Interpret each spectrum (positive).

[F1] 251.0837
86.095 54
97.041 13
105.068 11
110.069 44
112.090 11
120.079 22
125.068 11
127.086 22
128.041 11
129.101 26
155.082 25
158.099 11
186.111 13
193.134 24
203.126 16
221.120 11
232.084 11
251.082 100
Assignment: Likely formula C10H16N2O2S ([M+Na]+, ion C10H16N2NaO2S+). Another ion of the same compound would help confirm this. RT = 119 s.
Peak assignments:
- 86.095 C5H12N+
- 120.079 C6H11NNa+
- 125.068 C4H10N2NaO+
- 127.086 C6H11N2O+
- 129.101 C6H13N2O+
- 158.099 C8H16NS+ (C2NNaO2 lost)
- 251.082 C10H16N2NaO2S+ precursor

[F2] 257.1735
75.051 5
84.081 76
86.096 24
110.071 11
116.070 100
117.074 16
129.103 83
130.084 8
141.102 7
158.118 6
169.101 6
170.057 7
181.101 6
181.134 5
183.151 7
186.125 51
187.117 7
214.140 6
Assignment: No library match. Formula: undetermined. Low-mass fragments fit 86.096 C5H12N+, 84.081 C5H10N+. Commonly read as 86.096 (leucine or isoleucine immonium), 84.081 (lysine or pipecolate immonium), though other structures fit. RT = 116 s

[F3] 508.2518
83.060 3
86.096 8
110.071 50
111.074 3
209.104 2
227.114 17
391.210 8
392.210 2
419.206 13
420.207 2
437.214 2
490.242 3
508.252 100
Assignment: Likely formula C22H33N7O7 ([M+H]+, ion C22H34N7O7+). Class: Polypeptides. RT = 116 s.
Peak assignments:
- 83.060 C4H7N2+
- 86.096 C5H12N+
- 110.071 C5H8N3+
- 392.210 C15H30N5O7+
- 437.214 C19H29N6O6+ (C3H5NO lost)
- 490.242 C22H32N7O6+ (H2O lost)
- 508.252 C22H34N7O7+ precursor
Ranked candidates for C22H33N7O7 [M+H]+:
- CC(C)CC(NC(=O)CNC(=O)C1CCC(=O)N1)C(=O)NC(Cc1cnc[nH]1)C(=O)NC(C)C(=O)O (in silico): 12%
- CCC(C)C(NC(=O)CNC(=O)C1CCC(=O)N1)C(=O)NC(Cc1cnc[nH]1)C(=O)NC(C)C(=O)O (in silico): 7%
- other: 81%

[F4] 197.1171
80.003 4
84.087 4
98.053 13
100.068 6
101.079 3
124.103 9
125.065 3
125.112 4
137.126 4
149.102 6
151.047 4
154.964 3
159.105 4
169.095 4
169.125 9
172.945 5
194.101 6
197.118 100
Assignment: Tentative composition C11H17O3+. A better scan would help confirm this. RT = 195 s

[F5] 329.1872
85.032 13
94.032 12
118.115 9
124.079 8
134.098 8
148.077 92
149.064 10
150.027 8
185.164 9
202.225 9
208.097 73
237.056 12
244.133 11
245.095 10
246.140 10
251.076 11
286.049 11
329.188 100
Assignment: Likely formula C19H24N2O3 ([M+H]+, ion C19H25N2O3+). A better scan would help confirm this. RT = 216 s.
Peak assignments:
- 148.077 C9H10NO+
- 208.097 C11H14NO3+
- 244.133 C15H18NO2+ (C4H7NO lost)
- 329.188 C19H25N2O3+ precursor

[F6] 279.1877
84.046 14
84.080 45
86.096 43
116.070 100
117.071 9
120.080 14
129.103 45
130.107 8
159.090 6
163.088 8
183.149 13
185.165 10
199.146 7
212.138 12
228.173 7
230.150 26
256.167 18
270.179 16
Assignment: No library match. Formula: undetermined. Low-mass fragments fit 86.096 C5H12N+, 84.080 C5H10N+. Commonly read as 86.096 (leucine or isoleucine immonium), 84.080 (lysine or pipecolate immonium), though other structures fit. RT = 118 s

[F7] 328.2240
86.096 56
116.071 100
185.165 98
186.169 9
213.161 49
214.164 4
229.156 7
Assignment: [M+H]+ of C16H29N3O4; a weak lead is Leu-Val-Pro, CC(C)CC(N)C(=O)NC(C(=O)N1CCCC1C(=O)O)C(C)C or something close to it. RT = 117 s.
Peak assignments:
- 86.096 C5H12N+
- 116.071 C5H10NO2+
- 185.165 C10H21N2O+
- 213.161 C11H21N2O2+
- 229.156 C11H21N2O3+ (C5H9NO lost)
Ranked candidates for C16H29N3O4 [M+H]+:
- Ile-Val-Pro, CCC(C)C(N)C(=O)NC(C(=O)N1CCCC1C(=O)O)C(C)C: 10%
- Val-Ile-Pro, CCC(C)C(NC(=O)C(N)C(C)C)C(=O)N1CCCC1C(=O)O: 8%
- Leu-Val-Pro, CC(C)CC(N)C(=O)NC(C(=O)N1CCCC1C(=O)O)C(C)C: 6%
- Val-Leu-Pro, CC(C)CC(NC(=O)C(N)C(C)C)C(=O)N1CCCC1C(=O)O: 4%
- other: 72%

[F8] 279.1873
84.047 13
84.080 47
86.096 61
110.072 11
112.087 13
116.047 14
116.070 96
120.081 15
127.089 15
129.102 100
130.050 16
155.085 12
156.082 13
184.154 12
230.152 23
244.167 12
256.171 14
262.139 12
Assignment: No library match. Formula: undetermined. Low-mass fragments fit 116.070 C5H10NO2+, 86.096 C5H12N+, 84.080 C5H10N+. Commonly read as 86.096 (leucine or isoleucine immonium), 84.080 (lysine or pipecolate immonium), though other structures fit. RT = 119 s

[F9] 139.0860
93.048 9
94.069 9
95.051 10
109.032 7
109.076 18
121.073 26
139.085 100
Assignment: Composition C7H11N2O+; not identified further. A better scan would help confirm this. RT = 201 s

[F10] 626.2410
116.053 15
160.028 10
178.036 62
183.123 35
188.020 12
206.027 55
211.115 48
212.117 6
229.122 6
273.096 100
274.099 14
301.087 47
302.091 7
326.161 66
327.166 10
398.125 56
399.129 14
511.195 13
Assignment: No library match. Tentative formulas, best first: C24H40N3O16+ 0.13. RT = 188 s

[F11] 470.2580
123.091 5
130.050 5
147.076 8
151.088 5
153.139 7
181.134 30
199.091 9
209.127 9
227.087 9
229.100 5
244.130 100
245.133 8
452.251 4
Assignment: Tentative composition C21H36N5O7+. Another ion of the same compound would help confirm this. RT = 118 s.
Peak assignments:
- 123.091 C7H11N2+
- 130.050 C5H8NO3+
- 147.076 C5H11N2O3+
- 153.139 C9H17N2+
- 181.134 C10H17N2O+
- 199.091 C5H15N2O6+
- 209.127 C11H17N2O2+
- 452.251 C21H34N5O6+ (H2O lost)

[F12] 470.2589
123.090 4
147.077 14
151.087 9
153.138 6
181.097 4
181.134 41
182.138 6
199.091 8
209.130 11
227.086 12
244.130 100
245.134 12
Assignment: Tentative composition C21H36N5O7+. Another ion of the same compound would help confirm this. RT = 117 s.
Peak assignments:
- 123.090 C7H11N2+
- 147.077 C5H11N2O3+
- 151.087 C8H11N2O+
- 153.138 C9H17N2+
- 181.097 C9H13N2O2+
- 181.134 C10H17N2O+
- 199.091 C5H15N2O6+
- 209.130 C16H17+

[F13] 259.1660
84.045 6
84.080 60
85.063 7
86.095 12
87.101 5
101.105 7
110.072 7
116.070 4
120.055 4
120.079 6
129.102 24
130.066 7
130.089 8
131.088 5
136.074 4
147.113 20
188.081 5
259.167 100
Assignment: Likely formula C12H22N2O4 ([M+H]+, ion C12H23N2O4+). Class: Carboxylic acids and derivatives. A better scan would help confirm this. RT = 118 s.
Peak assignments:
- 84.045 C4H6NO+
- 84.080 C5H10N+
- 86.095 C5H12N+
- 116.070 C5H10NO2+
- 120.079 C8H10N+
- 129.102 C6H13N2O+
- 130.066 C9H8N+
- 136.074 C8H10NO+
- 147.113 C6H15N2O2+
- 259.167 C12H23N2O4+ precursor
Ranked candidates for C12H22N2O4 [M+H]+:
- N6-Cyclopentyloxycarbon-yl-lysine (Cyc), NC(CCCCNC(=O)OC1CCCC1)C(=O)O: 16%
- other: 84%

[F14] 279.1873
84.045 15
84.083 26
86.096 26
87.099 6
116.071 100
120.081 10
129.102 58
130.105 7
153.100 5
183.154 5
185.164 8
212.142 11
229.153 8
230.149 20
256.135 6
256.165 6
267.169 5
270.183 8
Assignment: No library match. Formula: undetermined. Low-mass fragments fit 120.081 C8H10N+, 116.071 C5H10NO2+, 86.096 C5H12N+. Commonly read as 86.096 (leucine or isoleucine immonium), though other structures fit. RT = 117 s

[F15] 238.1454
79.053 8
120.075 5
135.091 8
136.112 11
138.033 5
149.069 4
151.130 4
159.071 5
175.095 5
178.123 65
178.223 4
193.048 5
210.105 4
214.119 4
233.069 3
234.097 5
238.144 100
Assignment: Likely formula C13H19NO3 ([M+H]+, ion C13H20NO3+). A better scan would help confirm this. RT = 208 s.
Peak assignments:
- 79.053 C6H7+
- 136.112 C9H14N+
- 178.123 C11H16NO+ (C2H4O2 lost)
- 238.144 C13H20NO3+ precursor

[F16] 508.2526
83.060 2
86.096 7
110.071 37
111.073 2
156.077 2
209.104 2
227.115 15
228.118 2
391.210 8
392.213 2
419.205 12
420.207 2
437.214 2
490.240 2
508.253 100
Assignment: Likely formula C22H33N7O7 ([M+H]+, ion C22H34N7O7+). Class: Polypeptides. RT = 117 s.
Peak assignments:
- 83.060 C4H7N2+
- 86.096 C5H12N+
- 110.071 C5H8N3+
- 156.077 C6H10N3O2+
- 209.104 C9H13N4O2+
- 391.210 C18H27N6O4+
- 419.205 C19H27N6O5+ (C3H7NO2 lost)
- 437.214 C19H29N6O6+ (C3H5NO lost)
- 490.240 C22H32N7O6+ (H2O lost)
- 508.253 C22H34N7O7+ precursor
Ranked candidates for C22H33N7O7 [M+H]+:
- CC(C)CC(NC(=O)CNC(=O)C1CCC(=O)N1)C(=O)NC(Cc1cnc[nH]1)C(=O)NC(C)C(=O)O (in silico): 12%
- CCC(C)C(NC(=O)CNC(=O)C1CCC(=O)N1)C(=O)NC(Cc1cnc[nH]1)C(=O)NC(C)C(=O)O (in silico): 7%
- other: 81%

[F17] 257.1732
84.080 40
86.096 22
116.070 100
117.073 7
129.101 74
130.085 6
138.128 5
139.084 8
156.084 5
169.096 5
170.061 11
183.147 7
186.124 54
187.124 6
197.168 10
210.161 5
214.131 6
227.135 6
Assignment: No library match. Formula: undetermined. Low-mass fragments fit 138.128 C9H16N+, 86.096 C5H12N+, 84.080 C5H10N+. Commonly read as 86.096 (leucine or isoleucine immonium), 84.080 (lysine or pipecolate immonium), though other structures fit. RT = 115 s

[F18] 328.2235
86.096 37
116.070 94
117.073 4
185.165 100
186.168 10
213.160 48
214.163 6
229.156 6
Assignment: [M+H]+ of C16H29N3O4; a weak lead is Leu-Val-Pro, CC(C)CC(N)C(=O)NC(C(=O)N1CCCC1C(=O)O)C(C)C or something close to it. Class: Carboxylic acids and derivatives. RT = 116 s.
Peak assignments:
- 86.096 C5H12N+
- 116.070 C5H10NO2+
- 185.165 C10H21N2O+
- 213.160 C11H21N2O2+
Ranked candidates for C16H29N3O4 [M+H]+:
- Ile-Val-Pro, CCC(C)C(N)C(=O)NC(C(=O)N1CCCC1C(=O)O)C(C)C: 10%
- Val-Ile-Pro, CCC(C)C(NC(=O)C(N)C(C)C)C(=O)N1CCCC1C(=O)O: 8%
- Leu-Val-Pro, CC(C)CC(N)C(=O)NC(C(=O)N1CCCC1C(=O)O)C(C)C: 6%
- Val-Leu-Pro, CC(C)CC(NC(=O)C(N)C(C)C)C(=O)N1CCCC1C(=O)O: 4%
- other: 72%

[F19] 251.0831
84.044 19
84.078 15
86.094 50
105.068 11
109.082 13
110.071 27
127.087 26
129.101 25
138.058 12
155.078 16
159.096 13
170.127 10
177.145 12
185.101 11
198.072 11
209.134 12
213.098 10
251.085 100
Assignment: Likely formula C10H16N2O2S ([M+Na]+, ion C10H16N2NaO2S+). Class: Carboxylic acids and derivatives. Another ion of the same compound would help confirm this. RT = 119 s.
Peak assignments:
- 84.044 C4H6NO+
- 127.087 C6H11N2O+
- 129.101 C6H13N2O+
- 138.058 C4H12NO2S+
- 155.078 C5H12N2NaO2+ (C5H4S lost)
- 159.096 C7H15N2S+ (C3HNaO2 lost)
- 251.085 C10H16N2NaO2S+ precursor

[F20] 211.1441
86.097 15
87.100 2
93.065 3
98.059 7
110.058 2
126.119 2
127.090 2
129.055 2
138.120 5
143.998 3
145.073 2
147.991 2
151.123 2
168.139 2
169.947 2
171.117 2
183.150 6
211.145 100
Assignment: Tentative composition C11H19N2O2+. Class: Carboxylic acids and derivatives. RT = 207 s.
Peak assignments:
- 86.097 C5H12N+
- 93.065 C2H9N2O2+
- 98.059 C5H8NO+
- 110.058 C6H8NO+
- 151.123 C9H15N2+ (C2H4O2 lost)
- 168.139 C10H18NO+ (HNCO lost)
- 183.150 C10H19N2O+ (CO lost)
- 211.145 C11H19N2O2+ precursor

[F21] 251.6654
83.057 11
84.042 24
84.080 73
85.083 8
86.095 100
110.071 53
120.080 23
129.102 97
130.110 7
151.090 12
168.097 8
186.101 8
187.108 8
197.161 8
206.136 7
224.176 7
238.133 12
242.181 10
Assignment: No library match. Formula: undetermined. RT = 115 s

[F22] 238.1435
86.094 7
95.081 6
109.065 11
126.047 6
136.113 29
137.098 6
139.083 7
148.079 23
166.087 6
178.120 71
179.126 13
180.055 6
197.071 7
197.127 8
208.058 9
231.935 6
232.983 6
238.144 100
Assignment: Likely formula C13H19NO3 ([M+H]+, ion C13H20NO3+). A better scan would help confirm this. RT = 206 s.
Peak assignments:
- 109.065 C7H9O+
- 136.113 C9H14N+
- 166.087 C9H12NO2+ (C4H8O lost)
- 178.120 C11H16NO+ (C2H4O2 lost)
- 238.144 C13H20NO3+ precursor

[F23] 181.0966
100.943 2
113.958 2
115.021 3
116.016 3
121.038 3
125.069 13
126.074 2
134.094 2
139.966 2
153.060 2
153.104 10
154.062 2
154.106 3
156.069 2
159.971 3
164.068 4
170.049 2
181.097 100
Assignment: Composition C9H13N2O2+; not identified further. A better scan would help confirm this. RT = 120 s

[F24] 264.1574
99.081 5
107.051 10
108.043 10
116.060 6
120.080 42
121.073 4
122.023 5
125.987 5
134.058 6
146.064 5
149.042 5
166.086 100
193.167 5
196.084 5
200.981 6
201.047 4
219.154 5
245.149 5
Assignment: Likely formula C15H21NO3 ([M+H]+, ion C15H22NO3+). A better scan would help confirm this. RT = 199 s.
Peak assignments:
- 99.081 C6H11O+
- 108.043 C6H6NO+
- 120.080 C8H10N+
- 122.023 C6H4NO2+
- 134.058 C8H8NO+
- 166.086 C9H12NO2+ (C6H10O lost)
Ranked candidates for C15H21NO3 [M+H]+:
- Phe-C6:0, CCCCCC(=O)NC(Cc1ccccc1)C(=O)O: 13%
- 2-(4-methylpentanoylamino)-3-phenylpropanoic acid, CC(C)CCC(=O)NC(Cc1ccccc1)C(=O)O: 5%
- other: 82%

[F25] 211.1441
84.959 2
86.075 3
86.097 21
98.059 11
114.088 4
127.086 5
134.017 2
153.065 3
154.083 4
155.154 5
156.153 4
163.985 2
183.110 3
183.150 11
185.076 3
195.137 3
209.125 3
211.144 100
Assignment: Likely formula C11H18N2O2 ([M+H]+, ion C11H19N2O2+). Class: Carboxylic acids and derivatives. RT = 208 s.
Peak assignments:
- 86.097 C5H12N+
- 98.059 C5H8NO+
- 127.086 C6H11N2O+ (C5H8O lost)
- 153.065 C7H9N2O2+ (C4H10 lost)
- 155.154 C9H19N2+ (C2O2 lost)
- 183.150 C10H19N2O+ (CO lost)
- 211.144 C11H19N2O2+ precursor
Ranked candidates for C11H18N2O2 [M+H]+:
- Cyclo(proline-leucine), CC(C)CC1NC(=O)C2CCCN2C1=O: 34%
- CCCCC1NC(=O)C2CCCN2C1=O: 4%
- other: 62%

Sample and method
Organism listed for the study: Escherichia coli
Mass spectrometer: maXis 4G
Preparation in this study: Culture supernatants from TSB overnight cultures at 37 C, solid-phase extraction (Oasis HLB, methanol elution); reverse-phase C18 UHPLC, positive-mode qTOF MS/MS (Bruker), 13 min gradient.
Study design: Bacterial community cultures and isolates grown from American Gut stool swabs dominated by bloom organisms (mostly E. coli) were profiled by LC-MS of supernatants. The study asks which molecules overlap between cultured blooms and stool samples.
Extract: solid-phase extraction, methanol eluate
Material: culture supernatant
Medium: tryptic soy broth
Title: AMG Bloom Attack
Keywords: bacteria, cultures, bloom
Accession: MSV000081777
